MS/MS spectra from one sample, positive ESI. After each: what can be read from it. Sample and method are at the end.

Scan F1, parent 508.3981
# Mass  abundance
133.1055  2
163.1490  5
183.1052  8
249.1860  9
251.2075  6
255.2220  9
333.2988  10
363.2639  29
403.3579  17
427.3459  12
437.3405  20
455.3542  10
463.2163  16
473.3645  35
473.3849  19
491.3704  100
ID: Tentative composition C30H54NO5+. This scan alone may not settle the call. Retention 1.1 min.

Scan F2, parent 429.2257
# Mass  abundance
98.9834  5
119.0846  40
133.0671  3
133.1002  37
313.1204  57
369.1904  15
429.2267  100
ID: Tentative composition C25H33O6+. This scan alone may not settle the call. Retention 0.7 min.

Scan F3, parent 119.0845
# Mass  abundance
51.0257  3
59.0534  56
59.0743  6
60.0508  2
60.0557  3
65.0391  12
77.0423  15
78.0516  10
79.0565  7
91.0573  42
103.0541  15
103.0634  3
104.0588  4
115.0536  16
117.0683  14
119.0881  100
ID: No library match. Formula: undetermined. Small ions: 103.0541 C8H7+, 65.0391 C5H5+. Retention 0.7 min.

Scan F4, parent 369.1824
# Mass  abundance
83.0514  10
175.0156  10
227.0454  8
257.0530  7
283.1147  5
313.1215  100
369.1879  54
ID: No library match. Formula candidates: C21H25N2O4+ 0.56. Top candidate: [M+H]+ of C21H24N2O4. Under C21H25N2O4+: fragments: 313.1215 C17H17N2O4+, 227.0454 C12H7N2O3+. Losses from the precursor: C4H8 to 313.1215. Retention 0.8 min.

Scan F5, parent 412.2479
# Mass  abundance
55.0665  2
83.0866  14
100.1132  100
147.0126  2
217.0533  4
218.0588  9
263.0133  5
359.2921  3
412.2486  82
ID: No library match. Formula candidates: C25H34NO4+ 0.20. Small ions: 100.1132 C6H14N+, 83.0866 C6H11+. Retention 1.0 min.

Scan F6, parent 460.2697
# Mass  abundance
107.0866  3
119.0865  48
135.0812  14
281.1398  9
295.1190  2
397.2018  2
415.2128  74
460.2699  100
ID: Tentative composition C26H38NO6+. Retention 0.7 min.
Assigned peaks: 119.0865 C9H11+; 135.0812 C9H11O+; 281.1398 C15H21O5+; 415.2128 C24H31O6+ (C2H7N lost); 460.2699 C26H38NO6+ (precursor)

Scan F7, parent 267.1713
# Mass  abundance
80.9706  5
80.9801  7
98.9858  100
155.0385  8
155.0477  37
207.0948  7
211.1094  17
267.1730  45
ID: Tentative composition C12H28O4P+. This scan alone may not settle the call. Retention 1.1 min.

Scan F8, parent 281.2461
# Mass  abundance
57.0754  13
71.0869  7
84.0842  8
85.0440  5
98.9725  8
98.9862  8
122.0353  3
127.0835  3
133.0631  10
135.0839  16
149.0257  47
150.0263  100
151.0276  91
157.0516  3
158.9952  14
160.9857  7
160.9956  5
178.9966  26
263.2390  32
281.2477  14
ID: Tentative composition C18H33O2+. This scan alone may not settle the call. Much of the strong signal is not assigned to this ion. Retention 1.1 min.

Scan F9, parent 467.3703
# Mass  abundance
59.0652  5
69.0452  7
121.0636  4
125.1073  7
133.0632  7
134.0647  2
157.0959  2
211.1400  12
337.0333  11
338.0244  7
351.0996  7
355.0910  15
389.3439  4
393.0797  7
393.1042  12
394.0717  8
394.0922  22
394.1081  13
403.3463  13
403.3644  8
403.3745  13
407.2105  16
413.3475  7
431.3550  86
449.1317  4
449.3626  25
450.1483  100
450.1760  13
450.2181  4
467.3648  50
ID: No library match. Formula: undetermined. Small ions: 125.1073 C7H13N2+, 69.0452 C3H5N2+. Retention 0.9 min.

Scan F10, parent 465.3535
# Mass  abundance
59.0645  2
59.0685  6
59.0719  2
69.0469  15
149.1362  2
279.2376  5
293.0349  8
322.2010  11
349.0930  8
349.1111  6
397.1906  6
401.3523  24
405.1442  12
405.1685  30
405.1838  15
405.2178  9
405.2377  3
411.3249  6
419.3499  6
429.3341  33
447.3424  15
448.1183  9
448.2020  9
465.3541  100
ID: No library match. Formula: undetermined. Losses from the precursor: H2O to 447.3424, 2 H2O to 429.3341, CH2O2 to 419.3499. Retention 0.9 min.

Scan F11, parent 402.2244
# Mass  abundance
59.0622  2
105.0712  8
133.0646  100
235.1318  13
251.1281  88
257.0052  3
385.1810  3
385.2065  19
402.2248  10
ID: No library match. Formula candidates: C18H32N3O7+ 0.15. Small ions: 105.0712 C8H9+. Retention 1.0 min.

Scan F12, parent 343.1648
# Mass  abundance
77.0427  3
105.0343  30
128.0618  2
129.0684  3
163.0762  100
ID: Tentative composition C19H23N2O4+. This scan alone may not settle the call. Retention 0.9 min.
Assigned peaks: 105.0343 C7H5O+; 163.0762 C10H11O2+

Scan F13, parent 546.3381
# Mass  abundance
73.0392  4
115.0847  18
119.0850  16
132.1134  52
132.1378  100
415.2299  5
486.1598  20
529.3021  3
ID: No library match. Formula: undetermined. Small ions: 132.1378 C7H18NO+, 132.1134 C5H14N3O+. Retention 0.6 min.

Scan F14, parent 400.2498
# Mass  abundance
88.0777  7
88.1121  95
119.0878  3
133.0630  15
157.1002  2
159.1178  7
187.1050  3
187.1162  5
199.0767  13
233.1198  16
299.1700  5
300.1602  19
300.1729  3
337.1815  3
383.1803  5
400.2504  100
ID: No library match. Formula: undetermined. Small ions: 159.1178 C12H15+, 88.1121 C5H14N+. Retention 1.1 min.

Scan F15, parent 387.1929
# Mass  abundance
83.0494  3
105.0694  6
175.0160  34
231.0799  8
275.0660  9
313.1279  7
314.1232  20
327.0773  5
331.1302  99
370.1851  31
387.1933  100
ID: Tentative composition C21H27N2O5+. This ion alone may not settle the call. Retention 0.8 min.
Assigned peaks: 105.0694 C8H9+; 275.0660 C13H11N2O5+; 331.1302 C17H19N2O5+ (C4H8 lost); 387.1933 C21H27N2O5+ (precursor)

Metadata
Run type: pooled QC
Method: positive ion mode
Dataset: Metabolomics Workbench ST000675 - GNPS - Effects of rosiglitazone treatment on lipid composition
